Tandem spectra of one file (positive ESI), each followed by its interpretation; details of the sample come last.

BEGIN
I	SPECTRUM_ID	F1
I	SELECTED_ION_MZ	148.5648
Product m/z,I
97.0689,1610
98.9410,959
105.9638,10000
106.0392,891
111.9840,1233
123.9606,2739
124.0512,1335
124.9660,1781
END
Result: Likely inorganic or metal-containing ion. Confidence 0.65. Retention time: 5.7 min.

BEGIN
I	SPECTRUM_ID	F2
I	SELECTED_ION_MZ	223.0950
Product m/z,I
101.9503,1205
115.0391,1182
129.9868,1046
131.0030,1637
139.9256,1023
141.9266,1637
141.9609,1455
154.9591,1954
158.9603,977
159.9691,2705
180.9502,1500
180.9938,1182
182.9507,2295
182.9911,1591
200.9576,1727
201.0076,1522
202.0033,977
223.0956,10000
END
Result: No formula scored well. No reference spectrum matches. Retention time: 6.0 min.

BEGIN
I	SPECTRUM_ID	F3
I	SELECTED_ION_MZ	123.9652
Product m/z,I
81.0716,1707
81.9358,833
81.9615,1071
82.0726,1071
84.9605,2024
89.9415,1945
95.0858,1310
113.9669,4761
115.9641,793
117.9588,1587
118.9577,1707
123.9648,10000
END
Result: Likely inorganic or metal-containing ion. Confidence 0.65. Retention time: 6.0 min.

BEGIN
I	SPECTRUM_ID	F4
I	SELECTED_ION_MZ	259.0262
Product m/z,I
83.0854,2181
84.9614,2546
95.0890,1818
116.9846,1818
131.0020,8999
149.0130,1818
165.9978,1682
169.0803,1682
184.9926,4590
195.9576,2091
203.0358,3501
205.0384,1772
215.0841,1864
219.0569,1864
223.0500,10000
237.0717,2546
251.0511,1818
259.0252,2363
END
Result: Neutral losses: HCl to 223.0500. No formula scored well. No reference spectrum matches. Retention time: 6.2 min.

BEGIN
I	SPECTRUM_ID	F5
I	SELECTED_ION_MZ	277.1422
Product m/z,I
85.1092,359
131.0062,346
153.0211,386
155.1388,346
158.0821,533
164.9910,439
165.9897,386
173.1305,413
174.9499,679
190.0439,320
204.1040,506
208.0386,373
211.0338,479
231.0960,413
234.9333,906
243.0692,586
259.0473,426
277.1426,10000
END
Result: Ion formula C14H22NaO4+; adduct and structure open. This ion alone may not settle the call. Retention time: 6.4 min.

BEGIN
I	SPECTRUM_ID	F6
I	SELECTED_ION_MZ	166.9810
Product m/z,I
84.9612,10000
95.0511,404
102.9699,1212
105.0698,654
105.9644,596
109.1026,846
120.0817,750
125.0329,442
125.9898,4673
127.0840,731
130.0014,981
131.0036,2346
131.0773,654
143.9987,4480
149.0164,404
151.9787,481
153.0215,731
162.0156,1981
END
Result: Probably not a sample metabolite as such: iron adduct ion, FeC6H7O2+. Confidence 0.90. Retention time: 6.5 min.

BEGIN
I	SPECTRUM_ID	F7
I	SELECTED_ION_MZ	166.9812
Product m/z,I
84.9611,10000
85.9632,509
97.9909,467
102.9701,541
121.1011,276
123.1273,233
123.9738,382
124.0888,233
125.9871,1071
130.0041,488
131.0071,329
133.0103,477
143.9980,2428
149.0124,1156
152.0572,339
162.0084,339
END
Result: Probably not a sample metabolite as such: iron adduct ion, FeC6H7O2+. Confidence 0.90. Retention time: 7.2 min.

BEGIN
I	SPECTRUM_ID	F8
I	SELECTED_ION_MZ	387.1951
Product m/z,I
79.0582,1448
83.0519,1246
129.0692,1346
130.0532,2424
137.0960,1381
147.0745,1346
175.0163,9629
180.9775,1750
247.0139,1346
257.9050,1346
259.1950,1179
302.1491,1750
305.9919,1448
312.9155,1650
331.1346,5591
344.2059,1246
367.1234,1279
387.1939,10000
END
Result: Neutral losses: C4H8 to 331.1346. No formula scored well. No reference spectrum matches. Retention time: 7.3 min.

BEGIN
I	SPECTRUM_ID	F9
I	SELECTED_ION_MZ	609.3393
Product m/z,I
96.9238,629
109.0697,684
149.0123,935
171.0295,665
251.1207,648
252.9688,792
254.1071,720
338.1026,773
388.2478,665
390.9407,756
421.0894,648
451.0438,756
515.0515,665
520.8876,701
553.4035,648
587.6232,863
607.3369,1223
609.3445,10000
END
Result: Ion formula probably C34H50NaO8+. This ion alone may not settle the call. Retention time: 7.4 min.

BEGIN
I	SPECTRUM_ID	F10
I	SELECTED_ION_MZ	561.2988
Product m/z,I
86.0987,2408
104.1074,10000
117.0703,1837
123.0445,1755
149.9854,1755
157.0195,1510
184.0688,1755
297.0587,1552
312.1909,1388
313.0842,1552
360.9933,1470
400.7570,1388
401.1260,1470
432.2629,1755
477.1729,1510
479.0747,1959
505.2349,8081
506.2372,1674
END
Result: No formula scored well. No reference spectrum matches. Retention time: 7.8 min.

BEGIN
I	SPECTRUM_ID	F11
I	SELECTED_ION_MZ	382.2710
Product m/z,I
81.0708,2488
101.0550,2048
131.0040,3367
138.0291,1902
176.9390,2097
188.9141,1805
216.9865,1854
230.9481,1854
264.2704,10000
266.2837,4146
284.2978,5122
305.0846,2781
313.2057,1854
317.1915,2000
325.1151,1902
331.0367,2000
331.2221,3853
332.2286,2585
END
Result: Ion formula C18H41NO5P+; adduct and structure open. A better scan would help confirm this. Much of the strong signal is not assigned to this ion. Retention time: 7.8 min.

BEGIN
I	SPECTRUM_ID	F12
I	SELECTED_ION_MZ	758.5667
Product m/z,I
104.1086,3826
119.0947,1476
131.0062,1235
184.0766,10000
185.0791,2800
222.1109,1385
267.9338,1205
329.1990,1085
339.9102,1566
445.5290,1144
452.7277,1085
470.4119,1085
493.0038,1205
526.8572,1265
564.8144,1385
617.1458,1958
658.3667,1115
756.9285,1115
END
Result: Likely the lipid PC 34:2 (C42H80NO8P, [M+H]+). Retention time: 7.8 min.

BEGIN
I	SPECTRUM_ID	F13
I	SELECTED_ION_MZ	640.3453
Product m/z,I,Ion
86.0601,905,C4H8NO+
137.1415,885,
147.1171,1173,C11H15+
163.1533,864,
170.0860,1111,
173.0223,864,C3H10O6P+
184.0722,1070,
337.2773,10000,C21H37O3+
361.2789,1173,
478.2956,6338,C23H45NO7P+
479.3064,1440,C27H43O7+
515.8193,864,
520.3001,1708,
557.3007,1091,
604.3235,2654,
605.3250,1029,
622.3265,3601,
623.3383,1790,
END
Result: Ion formula probably C29H55NO12P+. Confidence 0.55. Retention time: 7.9 min.
Structure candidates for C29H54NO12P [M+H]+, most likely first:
  Hexosyl LPE 18:2, CCCCCC=CCC=CCCCCCCCC(=O)OC(CO)COP(=O)(O)OCCNC1OC(CO)C(O)C(O)C1O, p=0.21
  CCCCCC=CCC=CCCCCCCCC(=O)OC(CO)COP(=O)(O)OCCNCC1(O)OCC(O)C(O)C1O, p=0.10
  CCCCCC=CCC=CCCCCCCCC(=O)OCC(O)COP(=O)(O)OCCNCC1(O)OCC(O)C(O)C1O, p=0.09
  not listed, p=0.60

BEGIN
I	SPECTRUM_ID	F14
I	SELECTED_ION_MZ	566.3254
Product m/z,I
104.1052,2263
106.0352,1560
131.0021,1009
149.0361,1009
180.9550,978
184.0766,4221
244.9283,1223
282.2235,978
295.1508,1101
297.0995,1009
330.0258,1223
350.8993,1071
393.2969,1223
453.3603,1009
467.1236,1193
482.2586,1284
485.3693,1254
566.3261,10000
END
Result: Ion formula probably C30H49NO7P+. A better scan would help confirm this. Retention time: 7.9 min.

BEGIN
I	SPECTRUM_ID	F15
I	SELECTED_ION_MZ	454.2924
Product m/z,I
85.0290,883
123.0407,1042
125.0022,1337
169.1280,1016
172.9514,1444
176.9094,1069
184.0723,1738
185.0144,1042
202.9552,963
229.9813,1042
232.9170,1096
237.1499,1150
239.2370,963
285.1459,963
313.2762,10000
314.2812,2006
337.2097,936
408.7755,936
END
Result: Ion formula probably C21H45NO7P+. Retention time: 8.2 min.

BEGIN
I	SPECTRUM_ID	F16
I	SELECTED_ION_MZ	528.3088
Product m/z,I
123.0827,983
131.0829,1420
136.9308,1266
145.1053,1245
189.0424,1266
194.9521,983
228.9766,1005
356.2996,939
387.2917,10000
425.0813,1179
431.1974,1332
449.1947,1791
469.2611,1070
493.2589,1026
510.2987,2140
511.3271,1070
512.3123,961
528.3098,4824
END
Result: Ion formula C27H47NO7P+; adduct and structure open. Retention time: 8.3 min.

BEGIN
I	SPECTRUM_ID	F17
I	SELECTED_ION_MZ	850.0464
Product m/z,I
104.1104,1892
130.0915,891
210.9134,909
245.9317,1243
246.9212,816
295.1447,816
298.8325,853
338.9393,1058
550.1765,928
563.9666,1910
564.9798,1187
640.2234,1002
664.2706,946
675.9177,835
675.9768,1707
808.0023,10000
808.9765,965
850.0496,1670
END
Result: Neutral losses: C3H6 to 808.0023. No formula scored well. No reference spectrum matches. Retention time: 8.3 min.

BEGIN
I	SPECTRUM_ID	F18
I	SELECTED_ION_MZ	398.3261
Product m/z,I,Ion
85.0300,6416,C4H5O2+
97.0670,866,
119.0178,709,
125.0210,709,
144.1029,1851,C7H14NO2+
174.9133,787,
183.1012,807,
210.9343,670,
223.8919,827,
239.2385,768,C16H31O+
296.2982,2343,C19H38NO+
322.3630,748,
336.9878,709,
340.2622,1024,
356.9992,728,
379.3149,2263,
380.3188,1122,
398.3315,10000,C23H44NO4+ (precursor)
END
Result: Ion formula probably C23H44NO4+. Class: Fatty Acyls. Confidence 0.79. Retention time: 8.3 min.

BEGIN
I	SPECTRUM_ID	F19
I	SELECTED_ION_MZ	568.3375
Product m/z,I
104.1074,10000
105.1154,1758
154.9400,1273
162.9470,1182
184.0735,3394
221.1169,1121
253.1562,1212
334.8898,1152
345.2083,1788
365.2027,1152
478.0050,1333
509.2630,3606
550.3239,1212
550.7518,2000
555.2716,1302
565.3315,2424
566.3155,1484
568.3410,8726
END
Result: A weak lead: LPC 20:3, C28H52NO7P, [M+Na]+. Retention time: 8.4 min.

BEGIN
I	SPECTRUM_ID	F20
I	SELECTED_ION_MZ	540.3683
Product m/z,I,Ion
75.0448,333,C3H7O2+
86.0966,371,C5H12N+
104.1087,2324,C5H14NO+
105.1092,439,
124.9975,401,
170.9743,363,
184.0742,7402,C5H15NO4P+
301.1871,341,
339.2892,515,
451.4920,492,
485.2616,439,
491.0025,326,
498.4908,772,
498.9846,363,
507.4939,1332,
507.9940,333,
522.3585,341,C26H53NO7P+ (loss of H2O)
540.3668,10000,C26H55NO8P+ (precursor)
END
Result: C26H55NO8P+; most likely C26H54NO8P as [M+H]+. No structure assigned. A better scan would help confirm this. Confidence 0.71. Retention time: 8.5 min.

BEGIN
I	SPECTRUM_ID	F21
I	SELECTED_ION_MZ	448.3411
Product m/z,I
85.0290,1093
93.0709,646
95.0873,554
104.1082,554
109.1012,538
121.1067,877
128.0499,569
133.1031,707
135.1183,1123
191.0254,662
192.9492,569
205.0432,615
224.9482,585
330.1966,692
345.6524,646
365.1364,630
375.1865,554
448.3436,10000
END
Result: Ion formula probably C27H46NO4+. Retention time: 8.6 min.

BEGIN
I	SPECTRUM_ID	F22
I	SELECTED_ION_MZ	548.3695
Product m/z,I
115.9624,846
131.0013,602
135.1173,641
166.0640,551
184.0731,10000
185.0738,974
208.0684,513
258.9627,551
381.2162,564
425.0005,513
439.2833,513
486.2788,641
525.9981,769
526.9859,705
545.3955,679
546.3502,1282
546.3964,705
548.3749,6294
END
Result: Ion formula probably C28H55NO7P+. Retention time: 8.7 min.

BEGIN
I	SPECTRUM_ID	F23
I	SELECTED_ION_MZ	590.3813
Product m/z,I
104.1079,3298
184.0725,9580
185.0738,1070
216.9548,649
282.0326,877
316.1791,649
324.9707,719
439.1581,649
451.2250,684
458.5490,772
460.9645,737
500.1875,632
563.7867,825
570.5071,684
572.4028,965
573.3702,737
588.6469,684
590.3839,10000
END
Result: Ion formula probably C30H57NO8P+. Retention time: 8.9 min.

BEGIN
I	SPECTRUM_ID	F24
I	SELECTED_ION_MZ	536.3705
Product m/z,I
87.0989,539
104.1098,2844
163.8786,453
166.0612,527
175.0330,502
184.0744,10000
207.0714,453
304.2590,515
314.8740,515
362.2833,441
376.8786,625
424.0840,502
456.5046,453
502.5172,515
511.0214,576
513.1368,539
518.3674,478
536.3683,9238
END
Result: No formula scored well. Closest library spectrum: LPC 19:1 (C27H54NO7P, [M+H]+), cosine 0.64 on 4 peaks; too weak to name it. Retention time: 8.9 min.

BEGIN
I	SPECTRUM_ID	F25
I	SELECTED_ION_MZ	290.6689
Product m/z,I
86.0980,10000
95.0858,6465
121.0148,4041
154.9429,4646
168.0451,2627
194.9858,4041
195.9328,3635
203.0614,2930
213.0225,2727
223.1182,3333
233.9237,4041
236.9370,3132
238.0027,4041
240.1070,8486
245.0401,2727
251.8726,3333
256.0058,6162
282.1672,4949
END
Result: No formula scored well. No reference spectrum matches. Retention time: 9.2 min.

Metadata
Sample origin: Mus musculus
Acquired on: maXis 4G
Dose: 10x dilution
Material: peripheral blood plasma
Extract: methanol
Setting: germ-free
Study: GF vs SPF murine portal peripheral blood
